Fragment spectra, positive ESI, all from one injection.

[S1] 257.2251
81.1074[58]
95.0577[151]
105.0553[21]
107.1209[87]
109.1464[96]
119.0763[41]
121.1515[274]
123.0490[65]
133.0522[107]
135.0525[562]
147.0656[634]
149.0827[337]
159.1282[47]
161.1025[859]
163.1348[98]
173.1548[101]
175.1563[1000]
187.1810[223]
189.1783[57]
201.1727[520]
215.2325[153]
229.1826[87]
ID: The ion is C19H29+. A better scan would help confirm this. Much of the strong signal is not assigned to this ion. Observed at 1696 s.

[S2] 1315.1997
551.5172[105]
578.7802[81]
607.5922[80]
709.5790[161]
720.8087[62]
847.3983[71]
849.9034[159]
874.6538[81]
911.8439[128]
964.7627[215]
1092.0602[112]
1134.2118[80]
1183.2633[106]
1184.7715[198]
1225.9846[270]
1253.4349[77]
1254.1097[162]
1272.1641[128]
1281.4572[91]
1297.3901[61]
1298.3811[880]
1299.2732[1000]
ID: The ion is C90H156NO4+. This ion alone may not settle the call. Much of the strong signal is not assigned to this ion. Observed at 1697 s.

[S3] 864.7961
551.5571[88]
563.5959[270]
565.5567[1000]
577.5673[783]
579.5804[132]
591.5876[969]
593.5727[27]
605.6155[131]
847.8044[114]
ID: Ion formula probably C54H106NO6+. A better scan would help confirm this. Observed at 1698 s.

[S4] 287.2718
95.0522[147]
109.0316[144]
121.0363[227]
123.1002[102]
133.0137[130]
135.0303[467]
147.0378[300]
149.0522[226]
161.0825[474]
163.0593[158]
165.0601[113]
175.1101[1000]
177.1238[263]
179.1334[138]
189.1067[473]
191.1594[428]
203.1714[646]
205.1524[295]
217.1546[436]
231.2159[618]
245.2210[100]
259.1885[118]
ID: The ion is C21H35+. A better scan would help confirm this. Much of the strong signal is not assigned to this ion. Observed at 1700 s.

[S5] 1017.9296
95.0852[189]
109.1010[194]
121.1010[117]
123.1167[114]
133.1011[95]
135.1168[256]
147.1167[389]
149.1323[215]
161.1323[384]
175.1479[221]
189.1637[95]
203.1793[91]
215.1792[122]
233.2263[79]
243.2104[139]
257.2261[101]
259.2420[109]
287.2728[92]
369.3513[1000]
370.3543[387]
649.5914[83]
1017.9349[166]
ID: By mass alone: 161.1323 C12H17+, 149.1323 C11H17+, 147.1167 C11H15+, 135.1168 C10H15+, 133.1011 C10H13+, 123.1167 C9H15+, 121.1010 C9H13+, 109.1010 C8H13+, 95.0852 C7H11+. No confident formula. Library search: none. Observed at 1700 s.

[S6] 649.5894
95.0851[94] <C7H11+>
109.1009[71] <C8H13+>
121.1010[47] <C9H13+>
123.1167[53] <C9H15+>
135.1167[58] <C10H15+>
149.1322[57] <C11H17+>
163.1479[42] <C12H19+>
301.2886[50] <C22H37+>
313.2885[45] <C23H37+>
319.2625[106] <C21H35O2+>
321.2784[79] <C21H37O2+>
327.3043[53] <C24H39+>
329.3199[45] <C24H41+>
333.2782[115] <C22H37O2+>
341.3195[62] <C25H41+>
347.2942[67] <C23H39O2+>
361.3097[126] <C24H41O2+>
373.3095[110] <C25H41O2+>
387.3250[76] <C26H43O2+>
415.3563[42] <C28H47O2+>
441.3720[83] <C30H49O2+>
649.5909[1000] <C45H77O2+ precursor>
ID: Tentatively the lipid CE 18:2 (C45H76O2, [M+H]+). Observed at 1701 s.

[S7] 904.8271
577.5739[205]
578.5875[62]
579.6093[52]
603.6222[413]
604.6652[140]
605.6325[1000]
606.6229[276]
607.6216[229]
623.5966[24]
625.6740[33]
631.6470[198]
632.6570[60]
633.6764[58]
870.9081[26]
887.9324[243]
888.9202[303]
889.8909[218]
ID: Ion formula probably C57H110NO6+. Observed at 1703 s.

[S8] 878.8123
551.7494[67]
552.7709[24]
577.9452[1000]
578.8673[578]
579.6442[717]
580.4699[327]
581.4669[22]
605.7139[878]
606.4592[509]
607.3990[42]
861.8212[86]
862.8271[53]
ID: Ion formula probably C55H108NO6+. Much of the strong signal is not assigned to this ion. Observed at 1705 s.

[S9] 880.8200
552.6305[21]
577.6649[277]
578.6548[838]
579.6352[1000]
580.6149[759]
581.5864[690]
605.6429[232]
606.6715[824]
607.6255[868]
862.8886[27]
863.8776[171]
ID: Ion formula probably C55H108NO6+. The selected precursor is its M+2 isotope peak. Observed at 1708 s.

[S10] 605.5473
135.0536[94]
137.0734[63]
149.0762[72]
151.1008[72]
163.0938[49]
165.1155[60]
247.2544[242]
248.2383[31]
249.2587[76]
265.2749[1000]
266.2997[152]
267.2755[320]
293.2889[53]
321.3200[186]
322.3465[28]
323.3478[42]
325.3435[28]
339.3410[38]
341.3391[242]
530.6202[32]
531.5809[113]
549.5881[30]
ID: The ion is C39H73O4+. A better scan would help confirm this. Observed at 1708 s.

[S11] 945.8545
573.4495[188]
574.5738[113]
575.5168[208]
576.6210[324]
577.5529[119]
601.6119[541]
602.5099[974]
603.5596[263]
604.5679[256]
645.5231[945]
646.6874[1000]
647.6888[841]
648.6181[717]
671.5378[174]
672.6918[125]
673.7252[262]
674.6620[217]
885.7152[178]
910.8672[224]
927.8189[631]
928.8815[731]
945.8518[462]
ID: Ion formula probably C59H113N2O6+. This ion alone may not settle the call. Observed at 1708 s.

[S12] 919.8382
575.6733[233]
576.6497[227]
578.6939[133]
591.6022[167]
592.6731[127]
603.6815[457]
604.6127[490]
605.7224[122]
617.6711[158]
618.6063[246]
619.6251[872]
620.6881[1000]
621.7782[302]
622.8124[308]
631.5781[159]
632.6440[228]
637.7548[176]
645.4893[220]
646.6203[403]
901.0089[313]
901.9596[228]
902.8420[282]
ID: Ion formula probably C57H111N2O6+. This ion alone may not settle the call. Observed at 1710 s.

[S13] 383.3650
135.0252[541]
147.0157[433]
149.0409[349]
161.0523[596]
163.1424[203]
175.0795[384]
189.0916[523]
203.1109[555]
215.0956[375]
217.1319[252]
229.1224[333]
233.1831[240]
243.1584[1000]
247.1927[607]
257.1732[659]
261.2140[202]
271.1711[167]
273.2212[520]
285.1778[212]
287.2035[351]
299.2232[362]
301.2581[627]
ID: The ion is C28H47+. A better scan would help confirm this. Much of the strong signal is not assigned to this ion. Observed at 1713 s.

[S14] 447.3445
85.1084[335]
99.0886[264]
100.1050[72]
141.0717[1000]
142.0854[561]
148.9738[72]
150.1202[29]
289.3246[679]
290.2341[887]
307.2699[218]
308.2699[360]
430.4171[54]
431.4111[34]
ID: Ion formula probably C28H47O4+. A better scan would help confirm this. Much of the strong signal is not assigned to this ion. Observed at 1717 s.

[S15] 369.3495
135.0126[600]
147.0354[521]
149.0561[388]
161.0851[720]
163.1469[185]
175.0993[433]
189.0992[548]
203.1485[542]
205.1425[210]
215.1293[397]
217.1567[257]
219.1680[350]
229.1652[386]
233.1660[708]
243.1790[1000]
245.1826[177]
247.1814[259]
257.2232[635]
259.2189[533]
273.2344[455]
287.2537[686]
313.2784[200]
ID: The ion is C27H45+. A better scan would help confirm this. Much of the strong signal is not assigned to this ion. Observed at 1718 s.

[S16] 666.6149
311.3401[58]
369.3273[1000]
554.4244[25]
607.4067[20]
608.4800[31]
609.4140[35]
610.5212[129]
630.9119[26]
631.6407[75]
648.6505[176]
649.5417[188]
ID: Ion formula probably C45H80NO2+. A better scan would help confirm this. Much of the strong signal is not assigned to this ion. Observed at 1720 s.

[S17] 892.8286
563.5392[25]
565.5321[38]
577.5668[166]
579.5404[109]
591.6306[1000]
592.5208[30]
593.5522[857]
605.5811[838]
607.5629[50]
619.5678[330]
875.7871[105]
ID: Ion formula probably C56H110NO6+. Observed at 1723 s.

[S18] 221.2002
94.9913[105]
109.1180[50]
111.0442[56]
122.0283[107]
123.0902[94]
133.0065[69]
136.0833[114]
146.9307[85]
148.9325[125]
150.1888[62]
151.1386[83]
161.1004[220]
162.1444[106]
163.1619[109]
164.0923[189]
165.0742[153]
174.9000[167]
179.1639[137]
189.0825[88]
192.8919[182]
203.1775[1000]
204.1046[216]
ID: No confident formula. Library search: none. Observed at 1724 s.

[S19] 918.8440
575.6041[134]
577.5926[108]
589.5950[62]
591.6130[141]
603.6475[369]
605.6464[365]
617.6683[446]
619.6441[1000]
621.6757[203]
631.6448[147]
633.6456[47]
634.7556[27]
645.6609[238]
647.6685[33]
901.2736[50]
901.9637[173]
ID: Ion formula probably C58H112NO6+. Observed at 1727 s.

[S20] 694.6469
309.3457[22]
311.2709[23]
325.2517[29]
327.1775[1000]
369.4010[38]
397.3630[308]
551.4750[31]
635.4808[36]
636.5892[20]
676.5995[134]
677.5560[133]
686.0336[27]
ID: Ion formula probably C47H84NO2+. A better scan would help confirm this. Observed at 1730 s.

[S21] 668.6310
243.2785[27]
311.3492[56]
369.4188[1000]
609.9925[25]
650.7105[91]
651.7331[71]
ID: The ion is C45H82NO2+. A better scan would help confirm this. Much of the strong signal is not assigned to this ion. Observed at 1732 s.

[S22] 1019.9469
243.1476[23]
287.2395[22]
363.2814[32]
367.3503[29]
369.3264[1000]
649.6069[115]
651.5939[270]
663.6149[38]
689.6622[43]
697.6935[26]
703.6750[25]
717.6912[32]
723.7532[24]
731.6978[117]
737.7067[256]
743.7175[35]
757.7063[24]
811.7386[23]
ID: Ion formula probably C72H123O2+. A better scan would help confirm this. Much of the strong signal is not assigned to this ion. Observed at 1735 s.

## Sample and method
MS platform: LTQ Velos ETD
Method: LC-MS/MS lipidomics, positive mode
Run type: pooled QC
Dataset: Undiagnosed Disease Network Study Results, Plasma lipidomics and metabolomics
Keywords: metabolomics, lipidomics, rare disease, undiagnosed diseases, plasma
